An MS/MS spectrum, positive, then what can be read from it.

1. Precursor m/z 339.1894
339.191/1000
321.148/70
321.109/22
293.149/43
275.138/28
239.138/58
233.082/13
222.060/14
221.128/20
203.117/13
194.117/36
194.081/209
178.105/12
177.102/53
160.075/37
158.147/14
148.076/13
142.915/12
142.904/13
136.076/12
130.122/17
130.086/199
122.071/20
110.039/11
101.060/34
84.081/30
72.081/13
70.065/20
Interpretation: Small ions: 130.086 C6H12NO2+, 101.060 C5H9O2+, 84.081 C5H10N+. tR 7.9 min.

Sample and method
Organism or sample type: Homo sapiens
This injection: extract: wet; material: stool; method: LC-MS/MS positive, data-dependent MS2 setting IE2; treatment: vegan diet
Data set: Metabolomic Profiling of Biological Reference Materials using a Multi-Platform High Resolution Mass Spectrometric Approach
